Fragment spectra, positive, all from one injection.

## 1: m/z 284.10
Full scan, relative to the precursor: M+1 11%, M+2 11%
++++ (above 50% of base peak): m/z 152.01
Ion formula C10H14N5O5+; adduct and structure open. This scan alone may not settle the call. It comes off at 10.4 min. Energy setting: 35.

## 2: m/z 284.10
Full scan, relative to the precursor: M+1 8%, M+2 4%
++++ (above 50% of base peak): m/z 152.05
Ion formula C10H14N5O5+; adduct and structure open. This scan alone may not settle the call. Confidence 0.93. It comes off at 10.5 min. Energy setting: 35.
Chance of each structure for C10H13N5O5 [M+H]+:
  Guanosine, Nc1nc2c(ncn2C2OC(CO)C(O)C2O)c(=O)[nH]1, p=0.30
  none of these, p=0.70

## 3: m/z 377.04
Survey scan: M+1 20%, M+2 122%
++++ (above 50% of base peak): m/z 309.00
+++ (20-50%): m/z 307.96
Reads as inorganic or metal-containing ion. This scan alone may not settle the call. Confidence 0.78. It comes off at 9.1 min. Energy setting: 35.

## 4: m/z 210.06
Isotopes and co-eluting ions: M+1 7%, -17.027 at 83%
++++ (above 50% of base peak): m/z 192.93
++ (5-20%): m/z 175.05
Tentative composition C6H12NO7+. Another ion of the same compound would help confirm this. It comes off at 10.3 min. Energy setting: 35.

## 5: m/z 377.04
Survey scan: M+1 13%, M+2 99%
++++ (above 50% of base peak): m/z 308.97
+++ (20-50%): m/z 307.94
Reads as inorganic or metal-containing ion. Confidence 0.80. It comes off at 9.1 min. Energy setting: 35.

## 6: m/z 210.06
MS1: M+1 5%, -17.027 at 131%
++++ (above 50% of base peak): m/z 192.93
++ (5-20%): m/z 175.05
Tentative composition C6H12NO7+. Another ion of the same compound would help confirm this. It comes off at 10.2 min. Energy setting: 35.

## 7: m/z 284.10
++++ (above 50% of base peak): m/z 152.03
Ion formula C10H14N5O5+; adduct and structure open. This scan alone may not settle the call. Confidence 0.93. It comes off at 10.4 min. Energy setting: 35.
Chance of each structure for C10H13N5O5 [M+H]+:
  Guanosine, Nc1nc2c(ncn2C2OC(CO)C(O)C2O)c(=O)[nH]1, p=0.30
  none of these, p=0.70

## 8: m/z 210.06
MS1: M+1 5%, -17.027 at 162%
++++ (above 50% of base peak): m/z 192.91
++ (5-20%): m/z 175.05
Ion formula C6H12NO7+; adduct and structure open. Another ion of the same compound would help confirm this. It comes off at 10.2 min. Energy setting: 35.

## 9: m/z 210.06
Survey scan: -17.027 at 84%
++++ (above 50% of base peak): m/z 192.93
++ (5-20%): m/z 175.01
Tentative composition C6H12NO7+. Another ion of the same compound would help confirm this. It comes off at 10.1 min. Energy setting: 35.

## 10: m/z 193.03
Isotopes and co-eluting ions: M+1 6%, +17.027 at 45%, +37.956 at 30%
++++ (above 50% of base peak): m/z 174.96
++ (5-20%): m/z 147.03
Reads as inorganic or metal-containing ion. This scan alone may not settle the call. Confidence 0.78. It comes off at 10.2 min. Energy setting: 35.

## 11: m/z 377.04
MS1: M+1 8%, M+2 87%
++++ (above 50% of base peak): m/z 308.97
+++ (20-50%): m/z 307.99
Reads as inorganic or metal-containing ion. This scan alone may not settle the call. Confidence 0.78. It comes off at 9.1 min. Energy setting: 35.

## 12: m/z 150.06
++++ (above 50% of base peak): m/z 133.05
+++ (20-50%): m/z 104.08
Ion formula C5H12NO2S+; adduct and structure open. This scan alone may not settle the call. It comes off at 10.1 min. Energy setting: 35.

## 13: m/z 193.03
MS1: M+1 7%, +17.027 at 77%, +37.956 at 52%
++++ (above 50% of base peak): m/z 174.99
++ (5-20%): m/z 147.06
Tentative composition C6H9O7+. Another ion of the same compound would help confirm this. It comes off at 10.1 min. Energy setting: 35.

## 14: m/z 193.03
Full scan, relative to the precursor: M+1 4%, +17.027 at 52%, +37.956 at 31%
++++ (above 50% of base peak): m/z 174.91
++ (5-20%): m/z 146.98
Tentative composition C6H9O7+. This scan alone may not settle the call. It comes off at 10.2 min. Energy setting: 35.

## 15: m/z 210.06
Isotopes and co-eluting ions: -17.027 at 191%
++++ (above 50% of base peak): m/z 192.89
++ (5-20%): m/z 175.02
Tentative composition C6H12NO7+. Another ion of the same compound would help confirm this. It comes off at 10.2 min. Energy setting: 35.

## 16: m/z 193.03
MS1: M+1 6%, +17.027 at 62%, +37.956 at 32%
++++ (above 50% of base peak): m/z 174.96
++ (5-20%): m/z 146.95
Tentative composition C6H9O7+. Another ion of the same compound would help confirm this. It comes off at 10.1 min. Energy setting: 35.

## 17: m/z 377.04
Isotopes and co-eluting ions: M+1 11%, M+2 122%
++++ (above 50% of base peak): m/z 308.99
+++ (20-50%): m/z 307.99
Reads as inorganic or metal-containing ion. This scan alone may not settle the call. Confidence 0.78. It comes off at 9.7 min. Energy setting: 35.

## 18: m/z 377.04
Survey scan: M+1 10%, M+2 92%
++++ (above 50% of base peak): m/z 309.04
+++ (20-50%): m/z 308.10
Reads as inorganic or metal-containing ion. This scan alone may not settle the call. Confidence 0.78. It comes off at 9.2 min. Energy setting: 35.

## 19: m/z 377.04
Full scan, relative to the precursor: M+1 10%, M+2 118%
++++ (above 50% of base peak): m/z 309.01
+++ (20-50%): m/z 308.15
Reads as inorganic or metal-containing ion. This scan alone may not settle the call. Confidence 0.78. It comes off at 9.8 min. Energy setting: 35.

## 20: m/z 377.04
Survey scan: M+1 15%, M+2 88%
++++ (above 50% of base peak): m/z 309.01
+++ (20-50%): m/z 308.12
Reads as inorganic or metal-containing ion. This scan alone may not settle the call. Confidence 0.78. It comes off at 9.7 min. Energy setting: 35.

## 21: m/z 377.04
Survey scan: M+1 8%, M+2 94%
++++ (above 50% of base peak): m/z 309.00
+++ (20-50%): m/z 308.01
Reads as inorganic or metal-containing ion. This scan alone may not settle the call. Confidence 0.78. It comes off at 9.7 min. Energy setting: 35.

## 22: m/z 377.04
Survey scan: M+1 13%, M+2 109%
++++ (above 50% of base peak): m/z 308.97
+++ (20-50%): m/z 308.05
Reads as inorganic or metal-containing ion. This scan alone may not settle the call. Confidence 0.78. It comes off at 9.8 min. Energy setting: 35.

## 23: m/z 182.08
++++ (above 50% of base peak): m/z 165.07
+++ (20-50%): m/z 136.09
Ion formula C9H12NO3+; adduct and structure open. This scan alone may not settle the call. It comes off at 10.5 min. Energy setting: 35.

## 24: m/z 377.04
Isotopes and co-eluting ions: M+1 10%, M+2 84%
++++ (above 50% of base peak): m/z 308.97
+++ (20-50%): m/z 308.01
Reads as inorganic or metal-containing ion. This scan alone may not settle the call. Confidence 0.78. It comes off at 9.7 min. Energy setting: 35.

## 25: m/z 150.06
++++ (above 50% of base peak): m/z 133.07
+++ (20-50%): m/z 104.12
Ion formula C5H12NO2S+; adduct and structure open. This scan alone may not settle the call. It comes off at 10.0 min. Energy setting: 35.

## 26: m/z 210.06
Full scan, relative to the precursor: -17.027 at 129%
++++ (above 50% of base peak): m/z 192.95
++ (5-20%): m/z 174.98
Ion formula C6H12NO7+; adduct and structure open. Another ion of the same compound would help confirm this. It comes off at 10.1 min. Energy setting: 35.

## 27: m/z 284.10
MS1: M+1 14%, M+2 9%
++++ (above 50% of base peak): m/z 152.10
Ion formula C10H14N5O5+; adduct and structure open. This scan alone may not settle the call. It comes off at 10.4 min. Energy setting: 35.

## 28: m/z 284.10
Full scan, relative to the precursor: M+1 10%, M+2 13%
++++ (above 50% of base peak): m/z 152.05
Ion formula C10H14N5O5+; adduct and structure open. This scan alone may not settle the call. It comes off at 10.5 min. Energy setting: 35.

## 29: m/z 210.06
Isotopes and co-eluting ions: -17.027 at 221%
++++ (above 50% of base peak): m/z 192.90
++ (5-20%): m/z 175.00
Tentative composition C6H12NO7+. Another ion of the same compound would help confirm this. It comes off at 10.2 min. Energy setting: 35.

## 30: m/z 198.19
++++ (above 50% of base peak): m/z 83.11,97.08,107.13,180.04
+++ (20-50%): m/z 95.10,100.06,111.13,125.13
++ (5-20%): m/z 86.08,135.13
Tentative composition C12H24NO+. This scan alone may not settle the call. It comes off at 9.8 min. Energy setting: 35.

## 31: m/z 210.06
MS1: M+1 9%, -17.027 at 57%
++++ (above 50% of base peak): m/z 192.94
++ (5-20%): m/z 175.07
Ion formula C6H12NO7+; adduct and structure open. Another ion of the same compound would help confirm this. It comes off at 10.3 min. Energy setting: 35.

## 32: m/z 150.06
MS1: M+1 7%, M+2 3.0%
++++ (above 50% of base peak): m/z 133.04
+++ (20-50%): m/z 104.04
Ion formula C5H12NO2S+; adduct and structure open. This scan alone may not settle the call. It comes off at 10.0 min. Energy setting: 35.

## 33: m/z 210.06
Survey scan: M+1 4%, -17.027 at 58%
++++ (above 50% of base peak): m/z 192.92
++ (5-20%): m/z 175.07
Tentative composition C6H12NO7+. Another ion of the same compound would help confirm this. It comes off at 10.3 min. Energy setting: 35.

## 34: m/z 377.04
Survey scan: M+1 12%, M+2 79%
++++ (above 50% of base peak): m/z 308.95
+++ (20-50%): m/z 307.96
Reads as inorganic or metal-containing ion. This scan alone may not settle the call. Confidence 0.78. It comes off at 9.0 min. Energy setting: 35.

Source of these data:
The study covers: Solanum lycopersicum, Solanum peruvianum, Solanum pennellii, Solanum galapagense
MS platform: LTQ-FT (Thermo Fisher Scientific)
Sample: organism: Solanum lycopersicum; tissue: fruit; cultivar: Furikoma
Dataset: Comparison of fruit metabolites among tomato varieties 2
